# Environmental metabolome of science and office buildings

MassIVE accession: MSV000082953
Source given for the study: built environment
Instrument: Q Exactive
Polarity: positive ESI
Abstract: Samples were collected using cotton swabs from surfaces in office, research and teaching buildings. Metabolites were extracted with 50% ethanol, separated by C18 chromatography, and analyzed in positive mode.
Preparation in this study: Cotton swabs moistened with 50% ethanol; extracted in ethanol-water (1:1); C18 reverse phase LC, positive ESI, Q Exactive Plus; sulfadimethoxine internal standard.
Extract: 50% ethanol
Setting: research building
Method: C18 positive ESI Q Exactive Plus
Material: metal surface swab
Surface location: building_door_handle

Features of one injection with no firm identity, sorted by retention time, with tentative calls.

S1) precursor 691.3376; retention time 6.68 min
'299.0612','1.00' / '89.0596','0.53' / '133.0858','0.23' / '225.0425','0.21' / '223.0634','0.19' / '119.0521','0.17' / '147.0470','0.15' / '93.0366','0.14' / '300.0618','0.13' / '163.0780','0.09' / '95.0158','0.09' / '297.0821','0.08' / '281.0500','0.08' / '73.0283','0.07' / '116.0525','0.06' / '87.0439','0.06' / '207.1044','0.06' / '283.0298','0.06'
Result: Low-mass fragments fit 89.0596 C4H9O2+, 87.0439 C4H7O2+, 73.0283 C3H5O2+. Possible markers: 89.0596 (polyethylene glycol unit).

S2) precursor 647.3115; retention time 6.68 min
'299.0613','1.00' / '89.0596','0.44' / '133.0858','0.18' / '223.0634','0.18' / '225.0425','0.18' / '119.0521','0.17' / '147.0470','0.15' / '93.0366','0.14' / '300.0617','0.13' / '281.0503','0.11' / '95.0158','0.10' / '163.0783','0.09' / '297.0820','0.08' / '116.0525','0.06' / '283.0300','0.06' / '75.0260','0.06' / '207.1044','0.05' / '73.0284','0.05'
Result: Low-mass fragments fit 89.0596 C4H9O2+. Possible markers: 89.0596 (polyethylene glycol unit).

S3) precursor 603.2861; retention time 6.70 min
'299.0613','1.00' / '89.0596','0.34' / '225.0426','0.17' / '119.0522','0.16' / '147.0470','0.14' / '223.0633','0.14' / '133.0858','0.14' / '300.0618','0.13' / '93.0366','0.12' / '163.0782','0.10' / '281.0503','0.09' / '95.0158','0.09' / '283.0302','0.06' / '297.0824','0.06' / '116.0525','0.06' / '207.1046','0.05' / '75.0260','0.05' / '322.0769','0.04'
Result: Low-mass fragments fit 89.0596 C4H9O2+. Possible markers: 89.0596 (polyethylene glycol unit).

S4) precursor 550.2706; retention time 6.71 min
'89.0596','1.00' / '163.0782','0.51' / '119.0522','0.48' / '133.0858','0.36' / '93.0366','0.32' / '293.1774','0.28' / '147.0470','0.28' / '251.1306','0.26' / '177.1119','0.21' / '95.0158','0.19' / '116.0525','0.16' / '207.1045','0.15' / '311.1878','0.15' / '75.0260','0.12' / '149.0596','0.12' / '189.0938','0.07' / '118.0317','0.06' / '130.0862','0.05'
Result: Low-mass fragments fit 130.0862 C6H12NO2+, 89.0596 C4H9O2+. Possible markers: 89.0596 (polyethylene glycol unit).

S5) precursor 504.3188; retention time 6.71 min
'89.0596','1.00' <C4H9O2+> / '407.3361','0.87' <C22H47O6+ (loss of H3NO3S)> / '133.0858','0.53' / '57.0701','0.22' <C4H9+> / '71.0855','0.22' <C5H11+> / '239.1485','0.21' <C10H23O6+> / '85.1011','0.18' <C6H13+> / '177.1119','0.13' / '408.3394','0.11' / '257.2471','0.05' <C16H33O2+> / '151.0962','0.04' <C6H15O4+>
Result: Likely C12-alkyl-5-ethoxy-sulfate, CCCCCCCCCCCCOCCOCCOCCOCCOCCOS(=O)(=O)O or a close isomer (C22H46O9S, [M+NH4]+). Likely class: Organic sulfuric acids and derivatives. Estimated probability 0.73.
Chance of each structure for C22H46O9S [M+NH4]+: C12-alkyl-5-ethoxy-sulfate, CCCCCCCCCCCCOCCOCCOCCOCCOCCOS(=O)(=O)O 0.73 | other 0.27

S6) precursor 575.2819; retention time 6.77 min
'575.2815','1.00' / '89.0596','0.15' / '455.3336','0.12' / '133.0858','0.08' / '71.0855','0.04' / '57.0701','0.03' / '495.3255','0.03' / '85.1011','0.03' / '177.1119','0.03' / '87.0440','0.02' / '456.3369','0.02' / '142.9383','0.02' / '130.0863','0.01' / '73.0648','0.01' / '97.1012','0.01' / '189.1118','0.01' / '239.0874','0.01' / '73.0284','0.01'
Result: Losses from the precursor: SO3 to 495.3255. Low-mass fragments fit 130.0863 C6H12NO2+, 97.1012 C7H13+, 89.0596 C4H9O2+, 87.0440 C4H7O2+, 85.1011 C6H13+, 73.0648 C4H9O+, 73.0284 C3H5O2+, 71.0855 C5H11+, 57.0701 C4H9+. Possible markers: 89.0596 (polyethylene glycol unit).

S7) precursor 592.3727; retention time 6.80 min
'89.0596','1.00' <C4H9O2+> / '133.0858','0.54' / '495.3889','0.39' <C26H55O8+ (loss of H3NO3S)> / '71.0855','0.29' <C5H11+> / '57.0701','0.21' <C4H9+> / '85.1011','0.19' <C6H13+> / '177.1119','0.18' / '512.4158','0.15' / '87.0440','0.11' <C4H7O2+> / '73.0284','0.10' <C3H5O2+> / '327.2008','0.08' <C14H31O8+> / '496.3930','0.06' / '73.0648','0.06' <C4H9O+> / '257.2473','0.06' <C16H33O2+> / '301.2733','0.05' <C18H37O3+> / '117.0909','0.05' <C6H13O2+> / '130.0862','0.05' / '121.0647','0.04' <C8H9O+>
Result: [M+NH4]+ of C26H54O11S; a weak lead is CCCCCCCCCCCCOCCOCCOCCOCCOCCOCCOCCOS(=O)(=O)O or something close to it. Likely class: Organic sulfuric acids and derivatives. Estimated probability 0.55.
Chance of each structure for C26H54O11S [M+NH4]+: CCCCCCCCCCCCOCCOCCOCCOCCOCCOCCOCCOS(=O)(=O)O 0.55 | other 0.45

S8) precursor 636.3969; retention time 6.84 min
'89.0596','1.00' <C4H9O2+> / '133.0858','0.56' / '71.0855','0.28' <C5H11+> / '539.4142','0.24' <C28H59O9+ (loss of H3NO3S)> / '57.0701','0.22' <C4H9+> / '177.1119','0.21' / '556.4415','0.20' / '85.1011','0.19' <C6H13+> / '87.0439','0.12' <C4H7O2+> / '117.0909','0.06' <C6H13O2+> / '73.0647','0.06' <C4H9O+> / '130.0864','0.06' / '257.2471','0.06' <C16H33O2+> / '371.2269','0.05' <C16H35O9+> / '73.0283','0.05' <C3H5O2+> / '90.0630','0.04' / '121.0646','0.04' <C8H9O+> / '223.1326','0.04' <C13H19O3+>
Result: [M+NH4]+ of C28H58O12S; a weak lead is CCCCCCCCCCCCOCCOCCOCCOCCOCCOCCOCCOCCOS(=O)(=O)O or something close to it. Likely class: Organic sulfuric acids and derivatives. Estimated probability 0.69.
Chance of each structure for C28H58O12S [M+NH4]+: CCCCCCCCCCCCOCCOCCOCCOCCOCCOCCOCCOCCOS(=O)(=O)O 0.69 | other 0.31
